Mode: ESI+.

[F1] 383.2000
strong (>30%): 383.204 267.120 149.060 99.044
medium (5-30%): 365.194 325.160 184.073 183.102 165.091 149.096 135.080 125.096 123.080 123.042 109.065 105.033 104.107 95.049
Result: By mass alone: 104.107 C5H14NO+. Commonly read as 104.107 (choline), though other structures fit. Retention time: 2.5 min.

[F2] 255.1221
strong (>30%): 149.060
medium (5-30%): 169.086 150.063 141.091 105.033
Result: Tentatively 2-[2-(2-hydroxyethoxy)ethoxy]ethyl benzoate, O=C(OCCOCCOCCO)c1ccccc1 (C13H18O5, [M+H]+). Class: Benzene and substituted derivatives. Confidence 0.62. Retention time: 2.6 min.
Ranked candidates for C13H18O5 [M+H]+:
2-[2-(2-hydroxyethoxy)ethoxy]ethyl benzoate, O=C(OCCOCCOCCO)c1ccccc1 (0.62)
other (0.38)
Peaks:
m/z 169.086 C9H13O3+
m/z 149.060 C9H9O2+
m/z 141.091 C8H13O2+
m/z 105.033 C7H5O+

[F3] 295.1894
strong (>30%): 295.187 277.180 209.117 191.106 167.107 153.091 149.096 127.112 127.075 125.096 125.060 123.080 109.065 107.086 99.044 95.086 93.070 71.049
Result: Ion C17H27O4+, likely [M+H]+ of C17H26O4; structure open. Confidence 0.84. Retention time: 2.5 min.
Peaks:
m/z 295.187 C17H27O4+ (precursor)
m/z 277.180 C17H25O3+
m/z 209.117 C12H17O3+
m/z 191.106 C12H15O2+
m/z 167.107 C10H15O2+
m/z 153.091 C9H13O2+
m/z 149.096 C10H13O+
m/z 127.112 C8H15O+
m/z 127.075 C7H11O2+
m/z 125.096 C8H13O+
m/z 125.060 C7H9O2+
m/z 123.080 C8H11O+
m/z 109.065 C7H9O+
m/z 107.086 C8H11+
m/z 99.044 C5H7O2+
m/z 95.086 C7H11+
m/z 93.070 C7H9+
m/z 71.049 C4H7O+

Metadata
Sample origin: Homo sapiens
Mass spectrometer: Q Exactive
Extract: ethanol-water (9:1)
Time: day 1
Method: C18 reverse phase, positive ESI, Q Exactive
Material: oral cavity swab
